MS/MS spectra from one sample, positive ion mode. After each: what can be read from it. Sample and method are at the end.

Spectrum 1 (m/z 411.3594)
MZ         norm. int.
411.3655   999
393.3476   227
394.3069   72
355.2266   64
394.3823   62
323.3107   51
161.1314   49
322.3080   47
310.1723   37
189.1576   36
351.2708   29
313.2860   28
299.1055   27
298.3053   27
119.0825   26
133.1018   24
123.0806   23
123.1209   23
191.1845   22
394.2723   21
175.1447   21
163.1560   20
Losses from the precursor: H2O to 393.3476. By mass alone: 163.1560 C6H19N4O+, 133.1018 C10H13+, 123.0806 C8H11O+. No confident formula. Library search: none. Observed at 3.7 min.

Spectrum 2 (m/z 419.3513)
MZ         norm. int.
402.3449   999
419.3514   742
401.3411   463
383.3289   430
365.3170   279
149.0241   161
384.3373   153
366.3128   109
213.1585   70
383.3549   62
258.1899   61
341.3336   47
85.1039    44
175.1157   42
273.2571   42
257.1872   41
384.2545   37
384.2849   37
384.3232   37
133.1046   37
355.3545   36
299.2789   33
Best ion formula, uncertain: C27H47O3+. This ion alone may not settle the call. Observed at 3.7 min.

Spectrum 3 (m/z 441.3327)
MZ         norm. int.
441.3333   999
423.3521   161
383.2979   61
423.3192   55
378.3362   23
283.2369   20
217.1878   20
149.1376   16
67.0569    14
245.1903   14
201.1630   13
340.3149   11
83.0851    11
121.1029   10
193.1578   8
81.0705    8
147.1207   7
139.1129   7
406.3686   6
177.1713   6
Best ion formula, uncertain: C27H46NaO3+. This ion alone may not settle the call. Observed at 3.7 min.

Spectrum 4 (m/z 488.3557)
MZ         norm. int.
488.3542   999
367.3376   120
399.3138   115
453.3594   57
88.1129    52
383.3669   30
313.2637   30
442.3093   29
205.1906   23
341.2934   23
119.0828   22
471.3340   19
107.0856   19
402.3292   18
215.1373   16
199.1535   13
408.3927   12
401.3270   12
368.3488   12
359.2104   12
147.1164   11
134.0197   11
Best ion formula, uncertain: C26H50NO7+. The call may need more than this one scan. Observed at 3.7 min.

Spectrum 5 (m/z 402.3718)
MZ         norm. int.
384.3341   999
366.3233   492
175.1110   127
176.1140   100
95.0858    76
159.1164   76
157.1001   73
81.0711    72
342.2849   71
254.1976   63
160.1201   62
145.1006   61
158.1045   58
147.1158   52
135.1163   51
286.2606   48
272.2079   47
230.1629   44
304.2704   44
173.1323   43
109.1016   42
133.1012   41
Best ion formula, uncertain: C27H48NO+. Observed at 3.7 min.

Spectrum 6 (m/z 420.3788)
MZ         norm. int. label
385.3460   999        C27H45O+ loss of H2O + NH3
403.3566   823        C27H47O2+ loss of NH3
367.3333   750        C27H43+ loss of 2 H2O + NH3
384.3345   678
366.3227   391
402.3410   140
159.1162   72         C12H15+
173.1311   49         C13H17+
325.0397   48
241.1965   44
356.3336   41
313.2822   40
135.1161   39
147.1163   34
255.2091   32
187.1472   31
290.2507   30
271.2382   29
213.1633   29
201.1678   29
229.1945   29
215.1807   27
Tentatively CC(C)CCCC(C)C1CCC2C3CC4OC45CC(O)CCC5(C)C3CCC12C or a related isomer (C27H46O2, [M+NH4]+). Class: Steroids and steroid derivatives. Observed at 4.0 min.
Candidates for C27H46O2 [M+NH4]+, with the chance of each: 30% 7alpha-Hydroxycholesterol, CC(C)CCCC(C)C1CCC2C3C(O)C=C4CC(O)CCC4(C)C3CCC12C; 16% CC(C)CCCC(C)C1CCC2C3CC4OC45CC(O)CCC5(C)C3CCC12C; 15% 5Alpha-Cholestan-3Beta-Ol-6-One, CC(C)CCCC(C)C1CCC2C3CC(=O)C4CC(O)CCC4(C)C3CCC12C; 8% 4beta-hydroxy-cholesterol (LMST01010014), CC(C)CCCC(C)C1CCC2C3CC=C4C(O)C(O)CCC4(C)C3CCC12C; 3% astropectenol D, CC(C)CCCC(C)C1CCC2C3=CCC4CC(O)CCC4(C)C3(O)CCC21C; 28% none of these

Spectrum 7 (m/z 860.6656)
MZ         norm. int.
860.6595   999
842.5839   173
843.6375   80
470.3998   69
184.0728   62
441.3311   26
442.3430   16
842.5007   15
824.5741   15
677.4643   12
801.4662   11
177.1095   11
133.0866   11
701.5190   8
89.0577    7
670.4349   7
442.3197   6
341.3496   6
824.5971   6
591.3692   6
Losses from the precursor: NH3 to 843.6375. By mass alone: 133.0866 C6H13O3+. No confident formula. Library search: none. Observed at 4.0 min.

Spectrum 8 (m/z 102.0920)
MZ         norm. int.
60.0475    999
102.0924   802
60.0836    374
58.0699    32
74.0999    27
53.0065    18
Best ion formula, uncertain: C5H12NO+. Observed at 4.0 min.

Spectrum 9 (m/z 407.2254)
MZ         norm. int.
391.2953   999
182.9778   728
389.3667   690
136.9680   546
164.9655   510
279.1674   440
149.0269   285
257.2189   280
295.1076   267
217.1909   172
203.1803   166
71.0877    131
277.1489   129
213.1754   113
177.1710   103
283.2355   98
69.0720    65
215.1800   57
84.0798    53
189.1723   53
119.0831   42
Best ion formula, uncertain: C20H39O4S2+. This scan alone may not settle the call. Observed at 4.0 min.

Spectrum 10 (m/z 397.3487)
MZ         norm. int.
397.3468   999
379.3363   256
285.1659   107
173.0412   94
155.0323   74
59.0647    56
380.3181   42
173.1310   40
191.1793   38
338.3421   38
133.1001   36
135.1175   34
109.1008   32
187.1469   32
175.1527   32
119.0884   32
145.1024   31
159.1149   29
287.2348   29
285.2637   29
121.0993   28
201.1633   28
By mass alone: 135.1175 C10H15+, 109.1008 C8H13+. No confident formula. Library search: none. Observed at 4.3 min.

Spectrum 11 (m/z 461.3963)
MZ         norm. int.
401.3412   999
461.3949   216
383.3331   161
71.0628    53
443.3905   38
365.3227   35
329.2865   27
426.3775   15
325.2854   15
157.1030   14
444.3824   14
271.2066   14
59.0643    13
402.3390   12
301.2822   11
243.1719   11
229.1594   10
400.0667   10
Formula candidates: C30H53O3+, score 0.51. If right, neutral C30H52O3, [M+H]+. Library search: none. Observed at 4.4 min.

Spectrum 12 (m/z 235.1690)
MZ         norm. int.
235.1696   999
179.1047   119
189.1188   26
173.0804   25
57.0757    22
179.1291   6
Best ion formula, uncertain: C15H23O2+. This scan alone may not settle the call. Observed at 4.4 min.

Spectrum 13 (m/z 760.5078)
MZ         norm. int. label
742.5302   999
184.0733   789        C5H15NO4P+
601.4841   427        C38H65O5+ loss of C2H10NO5P
742.4937   204
337.2716   136        C21H37O3+
309.2406   110        C19H33O3+
339.2932   91
360.3203   91
743.4910   63
219.1724   53
724.4918   51         C40H71NO8P+ loss of 2 H2O
311.2626   49
583.4439   37
Best ion formula, uncertain: C40H75NO10P+. Class: Glycerophospholipids. Observed at 4.5 min.

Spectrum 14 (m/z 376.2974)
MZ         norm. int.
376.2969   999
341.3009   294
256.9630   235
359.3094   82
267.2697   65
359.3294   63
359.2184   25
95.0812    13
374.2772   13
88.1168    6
Ion formula C22H43KNO+; adduct and structure open. This ion alone may not settle the call. Observed at 4.5 min.

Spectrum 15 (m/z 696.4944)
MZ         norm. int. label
696.4939   999        precursor
184.0716   131        C9H12O4+•
679.4409   38
581.5273   32
679.4887   28         C39H70NO6P+•
637.4324   25
637.4659   19
623.3099   18
623.3642   16
640.1406   12
567.3248   10
513.4700   9
678.5612   8
562.4023   8          C33H57NO4P+ loss of C6H14O3
71.0613    7
59.0677    7
637.4009   6
636.3324   6
513.4501   6
580.5186   6
59.0620    6
513.4287   6          C34H57O3+ loss of C5H14NO4P
Best ion formula, uncertain: C39H71NO7P+. Observed at 4.6 min.

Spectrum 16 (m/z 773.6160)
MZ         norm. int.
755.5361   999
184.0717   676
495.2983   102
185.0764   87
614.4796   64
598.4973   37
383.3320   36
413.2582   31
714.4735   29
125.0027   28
Best ion formula, uncertain: C43H86N2O7P+. Observed at 4.6 min.

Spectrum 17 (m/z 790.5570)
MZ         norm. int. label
790.5566   999        precursor
772.5458   117        C42H79NO9P+ loss of H2O
184.0727   115        C5H15NO4P+
756.5490   55
649.5073   51         C39H69O7+ loss of C3H12NO3P
605.5421   40
170.1274   14
754.5262   14
631.4706   11         C35H68O7P+ loss of C7H13NO3
621.3130   11
788.0374   10
646.3867   9
313.2657   7
125.0025   6
683.5289   5
Best ion formula, uncertain: C42H81NO10P+. Observed at 4.7 min.

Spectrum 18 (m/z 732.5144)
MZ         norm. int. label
591.4943   999        C37H67O5+ loss of C2H8NO4P
714.5056   694        C39H73NO8P+ loss of H2O
573.4826   687
184.0724   379        C5H15NO4P+
547.4694   326        C35H63O4+ loss of C4H12NO5P
339.2939   140        C24H37N+•
547.4898   104        C32H67O6+ loss of C7H8NO3P
311.2488   69
253.2132   53
679.5241   43
337.2628   42
111.0882   41
547.3078   39
480.2980   36
478.2957   36
Best ion formula, uncertain: C39H75NO9P+. Class: Glycerophospholipids. Observed at 5.0 min.

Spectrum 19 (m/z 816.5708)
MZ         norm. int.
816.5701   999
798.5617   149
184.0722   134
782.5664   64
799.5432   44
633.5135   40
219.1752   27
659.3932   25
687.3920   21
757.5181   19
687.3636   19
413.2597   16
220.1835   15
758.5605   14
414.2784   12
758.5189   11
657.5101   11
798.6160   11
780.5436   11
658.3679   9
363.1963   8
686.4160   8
Losses from the precursor: NH3 to 799.5432, H2O to 798.5617. No confident formula. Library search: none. Observed at 5.0 min.

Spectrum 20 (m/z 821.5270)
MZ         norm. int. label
821.5317   999        precursor
339.2885   522        C21H39O3+
385.2729   231
803.5157   110        C46H76O9P+ loss of H2O
649.5120   32
785.5187   32
723.5368   24
184.0732   24
219.1734   16
363.2874   15
786.5098   13
387.2926   12
311.2352   11
638.4709   10
762.4945   10
763.5444   9
761.5056   9
337.2709   9
638.5111   8
293.2327   7
475.2799   7
804.5471   7
Best ion formula, uncertain: C46H78O10P+. Observed at 5.2 min.

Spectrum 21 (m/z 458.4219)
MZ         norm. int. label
458.4181   999        precursor
174.1477   132        C9H20NO2+
325.3094   125        C21H41O2+ loss of C6H15NO2
441.3966   111
423.3838   83         C27H51O3+ loss of H2O + NH3
156.1302   46
315.1761   41
441.3155   37
129.0552   33         C6H9O3+
111.0432   30         C6H7O2+
88.1133    28
165.0956   26
441.3352   19
385.3362   18
98.0953    13
441.3660   9
101.0614   9
398.2934   9
161.0950   9          C11H13O+
109.1022   7          C8H13+
95.0846    7          C7H11+
153.0253   6
Best ion formula, uncertain: C27H56NO4+. This scan alone may not settle the call. Observed at 5.2 min.

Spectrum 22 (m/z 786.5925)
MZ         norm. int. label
728.5197   999        C40H75NO8P+ loss of C4H10
184.0721   197        C5H15NO4P+
645.5421   143        C41H73O5+ loss of C3H12NO3P
601.5103   134
768.5539   63
627.5213   46
600.5054   27
339.2890   20
599.4973   12
726.5013   10
357.3016   10
Best ion formula, uncertain: C44H85NO8P+. Observed at 5.3 min.

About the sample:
Species: Homo sapiens
Material: cells
Time: 24 hours
Genotype: scrambled control
Method: positive mode QTOF
Strain: HuH-7_Lok
Medium: delipidated serum DMEM
Treatment: BSA-oleic acid
Dose: 200 uM
Dataset: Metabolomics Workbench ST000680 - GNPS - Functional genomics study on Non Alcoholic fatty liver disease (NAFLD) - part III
Tags: Metabolomics Workbench, ST000680, MS analysis
